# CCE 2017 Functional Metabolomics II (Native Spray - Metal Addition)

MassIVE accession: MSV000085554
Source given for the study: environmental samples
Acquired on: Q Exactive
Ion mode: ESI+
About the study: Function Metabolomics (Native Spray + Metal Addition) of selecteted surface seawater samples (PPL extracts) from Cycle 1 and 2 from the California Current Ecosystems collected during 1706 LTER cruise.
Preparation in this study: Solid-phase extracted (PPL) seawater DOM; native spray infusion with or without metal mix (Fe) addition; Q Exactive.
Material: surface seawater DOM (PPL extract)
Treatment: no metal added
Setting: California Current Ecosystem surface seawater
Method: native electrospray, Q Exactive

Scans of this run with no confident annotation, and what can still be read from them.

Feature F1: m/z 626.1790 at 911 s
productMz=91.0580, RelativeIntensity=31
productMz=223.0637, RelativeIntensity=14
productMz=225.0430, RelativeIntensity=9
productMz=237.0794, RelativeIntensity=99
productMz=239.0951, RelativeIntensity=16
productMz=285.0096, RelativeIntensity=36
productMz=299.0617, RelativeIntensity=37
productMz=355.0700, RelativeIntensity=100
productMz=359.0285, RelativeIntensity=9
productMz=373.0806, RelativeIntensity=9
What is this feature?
Likely siloxane background ion. (p = 0.95)

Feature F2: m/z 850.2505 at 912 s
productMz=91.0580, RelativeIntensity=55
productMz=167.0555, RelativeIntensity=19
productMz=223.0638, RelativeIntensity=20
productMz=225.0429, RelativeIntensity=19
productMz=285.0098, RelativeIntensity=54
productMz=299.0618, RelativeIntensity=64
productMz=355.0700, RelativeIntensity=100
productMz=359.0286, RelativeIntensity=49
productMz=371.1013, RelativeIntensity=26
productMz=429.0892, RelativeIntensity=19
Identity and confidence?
Likely siloxane background ion. (p = 0.95)

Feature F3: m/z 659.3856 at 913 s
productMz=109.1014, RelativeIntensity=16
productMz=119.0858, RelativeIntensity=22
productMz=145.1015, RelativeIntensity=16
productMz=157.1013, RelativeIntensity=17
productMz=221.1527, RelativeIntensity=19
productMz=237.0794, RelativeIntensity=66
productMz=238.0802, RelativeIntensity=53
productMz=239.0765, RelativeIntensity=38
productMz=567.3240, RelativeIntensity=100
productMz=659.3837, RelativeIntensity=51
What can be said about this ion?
Small ions: 157.1013 C12H13+, 145.1015 C11H13+, 119.0858 C9H11+, 109.1014 C8H13+. No confident formula. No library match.

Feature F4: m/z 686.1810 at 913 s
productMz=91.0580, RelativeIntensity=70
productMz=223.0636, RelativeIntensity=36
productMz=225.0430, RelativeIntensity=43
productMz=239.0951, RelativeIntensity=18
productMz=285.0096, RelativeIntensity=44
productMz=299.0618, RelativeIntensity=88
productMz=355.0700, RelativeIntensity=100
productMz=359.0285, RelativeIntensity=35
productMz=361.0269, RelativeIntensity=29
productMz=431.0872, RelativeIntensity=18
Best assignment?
No confident formula. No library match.

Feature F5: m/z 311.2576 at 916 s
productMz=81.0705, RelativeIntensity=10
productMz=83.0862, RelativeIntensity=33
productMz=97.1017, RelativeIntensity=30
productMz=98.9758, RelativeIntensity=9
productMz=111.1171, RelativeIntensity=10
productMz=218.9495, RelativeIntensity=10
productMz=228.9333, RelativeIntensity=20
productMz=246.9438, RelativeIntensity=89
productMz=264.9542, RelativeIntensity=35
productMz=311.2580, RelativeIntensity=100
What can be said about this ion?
Tentative composition C19H35O3+. A better scan would help confirm this.

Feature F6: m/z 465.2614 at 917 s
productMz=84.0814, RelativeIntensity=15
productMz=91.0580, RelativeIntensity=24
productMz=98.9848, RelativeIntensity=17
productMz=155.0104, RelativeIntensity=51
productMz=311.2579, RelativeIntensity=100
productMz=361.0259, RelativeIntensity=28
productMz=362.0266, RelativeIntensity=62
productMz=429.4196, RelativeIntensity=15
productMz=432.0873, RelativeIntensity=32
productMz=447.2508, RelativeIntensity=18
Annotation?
Small ions: 84.0814 C5H10N+. Commonly read as 84.0814 (lysine or pipecolate immonium), though other structures fit. No confident formula. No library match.

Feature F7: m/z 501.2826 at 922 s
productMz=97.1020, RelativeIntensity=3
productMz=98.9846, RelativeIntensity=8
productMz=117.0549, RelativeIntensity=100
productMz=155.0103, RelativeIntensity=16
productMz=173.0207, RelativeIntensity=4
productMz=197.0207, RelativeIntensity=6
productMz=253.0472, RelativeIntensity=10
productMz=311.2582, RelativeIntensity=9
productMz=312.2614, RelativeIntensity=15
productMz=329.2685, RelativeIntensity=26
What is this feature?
A weak lead: LPG 16:0;O, C22H45O10P, [M+H]+. (p = 0.75).
Assigned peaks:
  m/z 98.9846 H4O4P+
  m/z 117.0549 C5H9O3+
  m/z 155.0103 C3H8O5P+
  m/z 173.0207 C3H10O6P+
  m/z 197.0207 C5H10O6P+
  m/z 253.0472 C8H14O7P+
  m/z 311.2582 C19H35O3+
  m/z 329.2685 C19H37O4+
